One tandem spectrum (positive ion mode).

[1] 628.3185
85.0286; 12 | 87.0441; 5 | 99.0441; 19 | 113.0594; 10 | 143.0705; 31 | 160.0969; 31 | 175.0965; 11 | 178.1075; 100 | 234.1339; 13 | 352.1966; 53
Formula candidates: C27H50NO15+ (90% of fragment height). Top candidate: [M+NH4]+ of C27H46O15. If C27H50NO15+: fragments: 352.1966 C15H30NO8+, 234.1339 C10H20NO5+, 178.1075 C7H16NO4+, 175.0965 C8H15O4+, 160.0969 C7H14NO3+, 143.0705 C7H11O3+, 113.0594 C6H9O2+, 99.0441 C5H7O2+, 87.0441 C4H7O2+, 85.0286 C4H5O2+. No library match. Retention time: 0.9 min.

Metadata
Source given for the study: environmental samples
Mass spectrometer: Q Exactive
Extract: solid phase extraction (PPL), methanol
Material: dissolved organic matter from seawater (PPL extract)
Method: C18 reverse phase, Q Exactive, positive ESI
Dataset: Lab ETNP 2017 and 2018
Keywords: DOM, marine metabolomes
